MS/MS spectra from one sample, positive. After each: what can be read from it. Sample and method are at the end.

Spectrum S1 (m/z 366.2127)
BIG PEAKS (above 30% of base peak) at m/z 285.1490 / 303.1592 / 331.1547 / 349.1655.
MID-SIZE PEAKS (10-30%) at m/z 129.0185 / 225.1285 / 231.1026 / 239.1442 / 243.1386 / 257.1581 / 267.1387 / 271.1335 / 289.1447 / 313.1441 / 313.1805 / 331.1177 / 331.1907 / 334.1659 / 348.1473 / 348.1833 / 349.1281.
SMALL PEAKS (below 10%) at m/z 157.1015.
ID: Fragments with one fitting formula: 157.1015 C12H13+, 129.0185 C5H5O4+. No formula scored well. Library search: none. Observed at 360 s.

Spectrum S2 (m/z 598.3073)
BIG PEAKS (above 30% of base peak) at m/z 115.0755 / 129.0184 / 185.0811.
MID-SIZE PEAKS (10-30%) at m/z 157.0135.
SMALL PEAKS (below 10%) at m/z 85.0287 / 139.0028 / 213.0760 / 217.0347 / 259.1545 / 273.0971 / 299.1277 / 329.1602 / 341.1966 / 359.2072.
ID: Fragments with one fitting formula: 157.0135 C6H5O5+, 129.0184 C5H5O4+, 115.0755 C6H11O2+. No formula scored well. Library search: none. Observed at 528 s.

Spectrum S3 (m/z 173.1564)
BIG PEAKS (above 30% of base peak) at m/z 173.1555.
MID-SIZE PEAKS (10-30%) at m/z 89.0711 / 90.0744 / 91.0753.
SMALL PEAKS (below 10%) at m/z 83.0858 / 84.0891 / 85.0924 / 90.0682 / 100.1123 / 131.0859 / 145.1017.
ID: No formula scored well. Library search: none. Observed at 338 s.

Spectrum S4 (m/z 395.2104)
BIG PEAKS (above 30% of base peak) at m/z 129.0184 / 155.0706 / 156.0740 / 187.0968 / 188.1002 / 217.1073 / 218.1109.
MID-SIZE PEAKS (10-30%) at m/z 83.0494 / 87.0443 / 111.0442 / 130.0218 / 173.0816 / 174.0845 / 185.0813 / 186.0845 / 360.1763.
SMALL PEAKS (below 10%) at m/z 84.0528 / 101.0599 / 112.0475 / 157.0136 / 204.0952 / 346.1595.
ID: C17H32NO9+; most likely C17H28O9 as [M+NH4]+. No structure assigned. What was isolated is the M+1 isotope of that ion. Observed at 422 s.

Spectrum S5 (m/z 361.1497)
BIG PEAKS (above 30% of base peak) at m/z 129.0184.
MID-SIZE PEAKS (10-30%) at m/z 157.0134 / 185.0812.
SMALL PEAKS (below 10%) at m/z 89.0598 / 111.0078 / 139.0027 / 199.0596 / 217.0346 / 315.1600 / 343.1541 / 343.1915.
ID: C16H25O9+; most likely C16H24O9 as [M+H]+. No structure assigned. Observed at 449 s.

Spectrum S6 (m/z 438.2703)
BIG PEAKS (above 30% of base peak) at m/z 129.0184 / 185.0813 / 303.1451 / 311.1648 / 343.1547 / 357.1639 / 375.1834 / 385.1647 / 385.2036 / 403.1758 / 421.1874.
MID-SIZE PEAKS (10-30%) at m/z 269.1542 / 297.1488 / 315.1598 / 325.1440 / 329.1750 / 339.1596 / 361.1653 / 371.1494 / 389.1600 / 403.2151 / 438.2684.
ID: C20H40NO9+; most likely C20H36O9 as [M+NH4]+. No structure assigned. Some main peaks are unassigned, so the spectrum may be mixed. Observed at 406 s.

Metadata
Source given for the study: environmental samples
Acquired on: Q Exactive
Study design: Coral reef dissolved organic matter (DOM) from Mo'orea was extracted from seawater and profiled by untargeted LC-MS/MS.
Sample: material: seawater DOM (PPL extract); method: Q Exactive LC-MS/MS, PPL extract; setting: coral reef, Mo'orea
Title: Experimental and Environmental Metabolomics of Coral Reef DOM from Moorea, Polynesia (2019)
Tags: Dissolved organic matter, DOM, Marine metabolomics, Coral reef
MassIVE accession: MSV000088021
